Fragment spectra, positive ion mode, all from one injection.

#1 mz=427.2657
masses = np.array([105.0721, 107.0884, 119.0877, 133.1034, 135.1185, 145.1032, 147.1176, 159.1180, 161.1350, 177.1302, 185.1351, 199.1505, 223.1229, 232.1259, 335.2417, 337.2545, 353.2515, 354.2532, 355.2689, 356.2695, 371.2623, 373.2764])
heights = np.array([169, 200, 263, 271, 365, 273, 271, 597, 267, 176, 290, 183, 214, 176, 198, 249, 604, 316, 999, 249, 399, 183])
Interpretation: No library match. Formula: undetermined. Low-mass fragments fit 135.1185 C10H15+. RT = 331 s

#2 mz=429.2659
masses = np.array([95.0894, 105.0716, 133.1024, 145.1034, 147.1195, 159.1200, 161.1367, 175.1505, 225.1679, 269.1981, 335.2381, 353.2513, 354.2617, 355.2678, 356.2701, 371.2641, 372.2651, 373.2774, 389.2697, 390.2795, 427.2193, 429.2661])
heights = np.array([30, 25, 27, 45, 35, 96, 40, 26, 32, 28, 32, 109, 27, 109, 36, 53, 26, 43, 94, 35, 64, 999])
label = ["", "C8H9+", "C10H13+", "C11H13+", "C11H15+", "", "", "C13H19+", "C17H21+", "", "", "", "", "C24H35O2+ (loss of H3NaO3)", "", "C24H35O3+ (loss of H3NaO2)", "", "", "", "", "", "precursor"]
Interpretation: Ion formula probably C24H38NaO5+. This scan alone may not settle the call. RT = 335 s

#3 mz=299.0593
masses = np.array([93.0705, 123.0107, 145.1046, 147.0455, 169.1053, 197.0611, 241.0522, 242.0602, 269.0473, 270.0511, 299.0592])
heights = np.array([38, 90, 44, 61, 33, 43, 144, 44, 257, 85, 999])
label = ["", "", "", "C9H7O2+ (loss of C7H4O4)", "", "C13H9O2+ (loss of C3H2O4)", "C14H9O4+ (loss of C2H2O2)", "", "C15H9O5+ (loss of CH2O)", "", "precursor"]
Interpretation: Ion formula probably C16H11O6+. This scan alone may not settle the call. RT = 330 s.
Candidates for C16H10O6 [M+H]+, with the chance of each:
  Irilone, O=c1c(-c2ccc(O)cc2)coc2cc3c(c(O)c12)OCO3, p=0.23
  5-hydroxypseudobaptigenin, O=c1c(-c2ccc3c(c2)OCO3)coc2cc(O)cc(O)c12, p=0.10
  Irisone B, O=c1c(-c2ccccc2O)coc2cc3c(c(O)c12)OCO3, p=0.05
  O=c1c(-c2cc3c(cc2O)OCO3)coc2cc(O)ccc12, p=0.04
  Glyzaglabrin, O=c1c(-c2ccc3c(c2O)OCO3)coc2cc(O)ccc12, p=0.04
  other, p=0.54

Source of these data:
Organism: Mus musculus
Instrument: maXis
Preparation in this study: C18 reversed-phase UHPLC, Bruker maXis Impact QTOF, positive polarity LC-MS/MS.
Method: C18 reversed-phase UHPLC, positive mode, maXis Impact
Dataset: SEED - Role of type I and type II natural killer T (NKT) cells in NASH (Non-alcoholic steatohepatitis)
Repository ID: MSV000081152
